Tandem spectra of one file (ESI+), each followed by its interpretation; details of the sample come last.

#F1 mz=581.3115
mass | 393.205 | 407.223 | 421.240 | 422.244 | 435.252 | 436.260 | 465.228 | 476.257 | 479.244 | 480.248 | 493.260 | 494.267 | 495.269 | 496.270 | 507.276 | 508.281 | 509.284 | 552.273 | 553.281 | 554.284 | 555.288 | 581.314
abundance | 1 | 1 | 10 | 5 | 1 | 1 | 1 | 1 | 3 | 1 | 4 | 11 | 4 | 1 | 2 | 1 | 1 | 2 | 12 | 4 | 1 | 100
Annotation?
Precursor loses C2H4 to 553.281. Fragment formulas: 553.281 C33H37N4O4+, 494.267 C33H36NO3+, 493.260 C31H33N4O2+. Ion C35H41N4O4+, likely [M+H]+ of C35H40N4O4; structure open. Confidence 0.82. Eluted at 522 s.

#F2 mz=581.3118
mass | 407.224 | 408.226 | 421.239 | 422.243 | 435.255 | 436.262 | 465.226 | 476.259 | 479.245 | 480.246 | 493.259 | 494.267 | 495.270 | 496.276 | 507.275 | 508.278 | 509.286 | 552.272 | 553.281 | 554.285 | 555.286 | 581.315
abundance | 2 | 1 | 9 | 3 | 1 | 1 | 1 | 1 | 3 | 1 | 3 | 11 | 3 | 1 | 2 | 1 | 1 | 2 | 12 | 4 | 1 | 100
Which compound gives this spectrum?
Precursor loses C2H4 to 553.281. Ion C35H41N4O4+, likely [M+H]+ of C35H40N4O4; structure open. Confidence 0.82. Eluted at 523 s.

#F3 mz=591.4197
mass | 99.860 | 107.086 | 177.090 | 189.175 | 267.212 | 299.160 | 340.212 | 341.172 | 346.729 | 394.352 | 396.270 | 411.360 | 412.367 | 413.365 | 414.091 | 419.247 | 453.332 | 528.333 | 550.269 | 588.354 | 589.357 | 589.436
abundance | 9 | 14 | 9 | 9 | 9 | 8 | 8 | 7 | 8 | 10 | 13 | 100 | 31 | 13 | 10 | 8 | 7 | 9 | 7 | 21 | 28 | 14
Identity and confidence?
Precursor loses C6H12O6 to 411.360. Ion C35H59O7+, likely [M+H]+ of C35H58O7; structure open. A better scan would help confirm this. Confidence 0.74. Eluted at 556 s.
Structure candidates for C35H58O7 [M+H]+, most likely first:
- CCC(CCC(C)C1CCC2C3C(=O)C=C4CC(OC5OC(CO)C(O)C(O)C5O)CCC4(C)C3CCC12C)C(C)C 0.34
- other 0.66

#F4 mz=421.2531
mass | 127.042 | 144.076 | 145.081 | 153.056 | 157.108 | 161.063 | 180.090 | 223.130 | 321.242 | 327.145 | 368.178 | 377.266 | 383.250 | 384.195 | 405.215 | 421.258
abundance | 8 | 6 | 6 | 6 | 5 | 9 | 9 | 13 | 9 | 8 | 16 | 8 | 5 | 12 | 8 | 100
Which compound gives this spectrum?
Precursor loses CO2 to 377.266. Best ion formula, uncertain: C25H35F2O3+. A better scan would help confirm this. Eluted at 569 s.

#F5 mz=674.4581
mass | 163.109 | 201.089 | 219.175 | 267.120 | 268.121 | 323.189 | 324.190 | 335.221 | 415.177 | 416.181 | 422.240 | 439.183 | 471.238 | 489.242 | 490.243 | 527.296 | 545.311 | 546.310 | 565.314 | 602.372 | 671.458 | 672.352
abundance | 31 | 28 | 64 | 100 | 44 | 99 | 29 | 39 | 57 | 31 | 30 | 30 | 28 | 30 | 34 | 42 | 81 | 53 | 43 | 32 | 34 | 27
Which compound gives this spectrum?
Best ion formula, uncertain: C39H64NO8+. A better scan would help confirm this. Confidence 0.73. Eluted at 584 s.

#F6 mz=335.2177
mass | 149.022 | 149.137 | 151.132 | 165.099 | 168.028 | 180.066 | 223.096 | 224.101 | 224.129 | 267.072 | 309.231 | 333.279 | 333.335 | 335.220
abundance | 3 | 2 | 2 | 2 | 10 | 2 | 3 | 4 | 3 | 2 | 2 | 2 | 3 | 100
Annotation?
Best ion formula, uncertain: C18H32NaO4+. Another ion of the same compound would help confirm this. Eluted at 587 s.

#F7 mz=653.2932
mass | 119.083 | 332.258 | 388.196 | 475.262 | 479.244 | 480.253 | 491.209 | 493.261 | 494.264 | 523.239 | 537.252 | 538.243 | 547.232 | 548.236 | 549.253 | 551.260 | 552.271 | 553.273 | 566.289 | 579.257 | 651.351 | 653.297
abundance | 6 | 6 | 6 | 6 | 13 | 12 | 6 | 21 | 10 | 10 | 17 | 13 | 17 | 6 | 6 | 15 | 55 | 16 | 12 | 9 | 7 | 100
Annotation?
Best ion formula, uncertain: C37H41N4O7+. A better scan would help confirm this. Confidence 0.70. Eluted at 618 s.

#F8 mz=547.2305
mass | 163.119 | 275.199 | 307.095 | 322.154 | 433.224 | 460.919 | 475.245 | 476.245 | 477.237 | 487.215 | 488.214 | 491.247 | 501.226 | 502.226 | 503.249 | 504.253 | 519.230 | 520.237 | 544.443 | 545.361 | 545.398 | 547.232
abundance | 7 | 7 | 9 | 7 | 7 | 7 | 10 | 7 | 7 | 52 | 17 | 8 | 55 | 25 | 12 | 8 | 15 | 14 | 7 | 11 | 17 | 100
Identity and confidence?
Precursor loses CH2O2 to 501.226. Best ion formula, uncertain: C30H36NaO8+. Confidence 0.57. Eluted at 628 s.

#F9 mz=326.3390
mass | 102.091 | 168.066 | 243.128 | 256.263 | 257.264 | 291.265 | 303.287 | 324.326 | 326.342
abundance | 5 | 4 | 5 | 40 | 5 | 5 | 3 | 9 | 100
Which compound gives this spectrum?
[M+H]+ of C21H43NO; a weak lead is amylamine-C16:0, CCCCCCCCCCCCCCCC(=O)NCCCCC or something close to it. Confidence 0.51. Eluted at 661 s.

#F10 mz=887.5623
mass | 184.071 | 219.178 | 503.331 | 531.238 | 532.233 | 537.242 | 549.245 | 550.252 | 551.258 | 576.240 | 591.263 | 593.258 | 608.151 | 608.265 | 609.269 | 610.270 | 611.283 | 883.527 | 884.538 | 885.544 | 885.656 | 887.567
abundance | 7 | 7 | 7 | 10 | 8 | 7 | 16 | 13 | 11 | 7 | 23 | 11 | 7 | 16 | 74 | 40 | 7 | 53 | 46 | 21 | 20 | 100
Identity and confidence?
Best ion formula, uncertain: C55H75N4O6+. Eluted at 665 s.

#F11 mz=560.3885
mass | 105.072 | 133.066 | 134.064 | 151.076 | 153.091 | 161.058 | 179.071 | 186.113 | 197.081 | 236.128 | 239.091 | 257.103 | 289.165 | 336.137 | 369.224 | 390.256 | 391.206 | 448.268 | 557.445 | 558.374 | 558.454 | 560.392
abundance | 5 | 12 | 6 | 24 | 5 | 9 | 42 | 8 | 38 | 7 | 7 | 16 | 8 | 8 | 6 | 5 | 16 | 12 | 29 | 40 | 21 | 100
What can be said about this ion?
Best ion formula, uncertain: C31H55NNaO6+. Confidence 0.59. Eluted at 667 s.

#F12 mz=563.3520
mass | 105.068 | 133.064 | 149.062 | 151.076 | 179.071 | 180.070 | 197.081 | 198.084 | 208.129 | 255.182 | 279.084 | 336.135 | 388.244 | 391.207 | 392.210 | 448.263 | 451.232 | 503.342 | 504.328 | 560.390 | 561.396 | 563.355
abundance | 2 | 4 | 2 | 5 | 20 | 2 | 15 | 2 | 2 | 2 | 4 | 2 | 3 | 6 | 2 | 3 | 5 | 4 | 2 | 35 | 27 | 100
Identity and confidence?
Best ion formula, uncertain: C30H52NaO8+. Confidence 0.71. Eluted at 669 s.

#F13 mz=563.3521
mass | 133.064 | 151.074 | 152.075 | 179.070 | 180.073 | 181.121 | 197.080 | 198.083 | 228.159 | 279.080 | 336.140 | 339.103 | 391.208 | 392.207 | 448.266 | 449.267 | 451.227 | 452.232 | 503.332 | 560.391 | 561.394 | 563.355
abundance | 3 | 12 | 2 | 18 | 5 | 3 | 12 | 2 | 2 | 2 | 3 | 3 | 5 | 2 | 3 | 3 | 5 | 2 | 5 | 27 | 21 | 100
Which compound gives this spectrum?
Precursor loses C2H4O2 to 503.332. Best ion formula, uncertain: C30H52NaO8+. Confidence 0.63. Eluted at 670 s.

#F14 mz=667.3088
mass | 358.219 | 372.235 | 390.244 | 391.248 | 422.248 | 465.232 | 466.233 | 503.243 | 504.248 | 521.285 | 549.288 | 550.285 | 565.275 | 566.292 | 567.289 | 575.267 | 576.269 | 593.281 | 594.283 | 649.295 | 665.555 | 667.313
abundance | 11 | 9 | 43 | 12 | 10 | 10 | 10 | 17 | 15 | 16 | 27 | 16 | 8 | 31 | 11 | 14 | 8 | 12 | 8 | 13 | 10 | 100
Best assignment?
Precursor loses H2O to 649.295. Ion C38H43N4O7+, likely [M+H]+ of C38H42N4O7; structure open. Confidence 0.86. Eluted at 672 s.
Structure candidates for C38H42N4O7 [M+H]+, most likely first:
- C=Cc1c(C)c2cc3nc(c4c5nc(cc6[nH]c(cc1[nH]2)c(C)c6CC)C(C)=C5C(=O)OC4(O)C(=O)OCC)C(CCC(=O)OCC)C3C 0.44
- COC(=O)CCC1=C(C)C2=NC1=CC1=NC(=Cc3[nH]c(c(=C(C)O)c3C)=CC3=NC(=C2)C(CCC(=O)OC)=C3C)C(C)=C1CCC(=O)OC 0.06
- CCOC(=O)CC(O)=c1c(C)c2[nH]c1=CC1=NC(=CC3=NC(=CC4=NC(=C2)C(C)=C4CCC(=O)OC)C(CCC(=O)OC)=C3C)C(C)=C1C 0.04
- other 0.46

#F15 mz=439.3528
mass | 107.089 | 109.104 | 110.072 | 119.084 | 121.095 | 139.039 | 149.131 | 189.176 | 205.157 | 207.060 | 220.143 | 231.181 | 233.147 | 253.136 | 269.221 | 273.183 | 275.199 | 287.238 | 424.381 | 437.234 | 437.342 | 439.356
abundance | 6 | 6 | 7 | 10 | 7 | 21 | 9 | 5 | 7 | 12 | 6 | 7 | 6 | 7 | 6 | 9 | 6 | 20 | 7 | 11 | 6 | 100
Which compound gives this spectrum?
Best ion formula, uncertain: C30H47O2+. A better scan would help confirm this. Eluted at 672 s.

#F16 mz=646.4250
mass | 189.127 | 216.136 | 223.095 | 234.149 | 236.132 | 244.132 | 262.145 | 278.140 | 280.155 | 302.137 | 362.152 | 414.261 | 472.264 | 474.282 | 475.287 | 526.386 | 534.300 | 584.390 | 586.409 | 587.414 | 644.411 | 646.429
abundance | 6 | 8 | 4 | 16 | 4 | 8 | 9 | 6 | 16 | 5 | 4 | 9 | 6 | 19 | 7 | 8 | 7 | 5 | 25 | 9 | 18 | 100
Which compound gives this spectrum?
Precursor loses C2H4O2 to 586.409. Best ion formula, uncertain: C35H61NNaO8+. Confidence 0.69. Eluted at 676 s.

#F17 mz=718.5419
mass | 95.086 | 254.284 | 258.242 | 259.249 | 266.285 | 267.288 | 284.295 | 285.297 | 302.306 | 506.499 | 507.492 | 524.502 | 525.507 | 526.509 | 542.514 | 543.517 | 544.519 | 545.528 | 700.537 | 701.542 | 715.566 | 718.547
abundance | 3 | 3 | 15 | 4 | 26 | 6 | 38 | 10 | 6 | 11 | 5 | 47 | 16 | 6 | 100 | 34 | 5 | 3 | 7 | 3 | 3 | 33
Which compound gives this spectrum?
Precursor loses C6H8O6 to 542.514. Fragments: 542.514 C33H68NO4+, 524.502 C33H66NO3+, 284.295 C18H38NO+, 266.285 C18H36N+. Likely CCCCCCCCCCCCCCCC(O)C(COC1OC(C(=O)O)C(O)C(O)C1O)NC(=O)C(O)CCCCCCCCCCCCC or a close isomer (C39H75NO10, [M+H]+). Class: Sphingolipids. Confidence 0.74. Eluted at 691 s.
Structure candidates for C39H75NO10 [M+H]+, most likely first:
- CCCCCCCCCCCCCCCC(O)C(COC1OC(C(=O)O)C(O)C(O)C1O)NC(=O)C(O)CCCCCCCCCCCCC 0.74
- other 0.26

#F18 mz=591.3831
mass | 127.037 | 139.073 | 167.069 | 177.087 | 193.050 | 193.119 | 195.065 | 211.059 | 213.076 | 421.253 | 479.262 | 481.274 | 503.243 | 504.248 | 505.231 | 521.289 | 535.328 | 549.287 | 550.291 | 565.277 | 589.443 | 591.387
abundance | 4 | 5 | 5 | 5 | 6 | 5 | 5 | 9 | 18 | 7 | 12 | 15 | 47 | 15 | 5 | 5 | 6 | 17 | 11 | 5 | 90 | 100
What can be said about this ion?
Best ion formula, uncertain: C32H56NaO8+. A better scan would help confirm this. Eluted at 710 s.

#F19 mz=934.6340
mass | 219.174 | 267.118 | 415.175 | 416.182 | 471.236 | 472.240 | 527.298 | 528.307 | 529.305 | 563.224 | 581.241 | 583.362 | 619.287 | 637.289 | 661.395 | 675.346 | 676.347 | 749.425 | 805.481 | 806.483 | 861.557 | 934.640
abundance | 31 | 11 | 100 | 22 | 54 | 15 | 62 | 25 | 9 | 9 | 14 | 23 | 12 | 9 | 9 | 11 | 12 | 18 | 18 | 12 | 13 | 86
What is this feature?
Best ion formula, uncertain: C56H88NO10+. Another ion of the same compound would help confirm this. Confidence 0.77. Eluted at 715 s.

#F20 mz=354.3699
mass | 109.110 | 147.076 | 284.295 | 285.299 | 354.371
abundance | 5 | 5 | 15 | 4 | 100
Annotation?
[M+H]+ of C23H47NO; a weak lead is amylamine-C18:0, CCCCCCCCCCCCCCCCCC(=O)NCCCCC or something close to it. Confidence 0.54. Eluted at 716 s.
Structure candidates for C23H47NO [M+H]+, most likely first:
- amylamine-C18:0, CCCCCCCCCCCCCCCCCC(=O)NCCCCC 0.30
- other 0.70

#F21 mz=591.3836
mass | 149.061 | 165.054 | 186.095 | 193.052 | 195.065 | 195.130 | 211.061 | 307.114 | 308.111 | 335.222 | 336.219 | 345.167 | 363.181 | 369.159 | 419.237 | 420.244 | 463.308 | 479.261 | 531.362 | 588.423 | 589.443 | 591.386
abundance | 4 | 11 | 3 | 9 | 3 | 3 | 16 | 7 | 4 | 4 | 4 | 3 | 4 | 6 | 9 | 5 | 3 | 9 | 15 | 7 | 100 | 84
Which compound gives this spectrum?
Precursor loses C2H4O2 to 531.362. Assigned ions: 479.261 C24H40NaO8+, 419.237 C22H36NaO6+, 211.061 C10H11O5+. Best ion formula, uncertain: C32H56NaO8+. Eluted at 718 s.

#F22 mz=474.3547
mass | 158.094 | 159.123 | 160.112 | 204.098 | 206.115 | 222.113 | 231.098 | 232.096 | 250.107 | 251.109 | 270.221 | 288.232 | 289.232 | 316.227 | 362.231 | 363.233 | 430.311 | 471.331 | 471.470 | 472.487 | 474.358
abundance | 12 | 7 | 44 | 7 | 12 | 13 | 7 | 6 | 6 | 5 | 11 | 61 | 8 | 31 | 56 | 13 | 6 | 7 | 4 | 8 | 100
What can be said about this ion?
Fragments: 362.231 C21H32NO4+, 288.232 C19H30NO+, 160.112 C11H14N+. Best ion formula, uncertain: C29H48NO4+. Class: Piperidines. Confidence 0.81. Eluted at 724 s.

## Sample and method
Organism: Cyanobacteria
MS platform: maXis
Preparation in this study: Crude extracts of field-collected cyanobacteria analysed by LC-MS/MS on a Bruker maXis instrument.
Method: maXis LC-MS/MS
Material: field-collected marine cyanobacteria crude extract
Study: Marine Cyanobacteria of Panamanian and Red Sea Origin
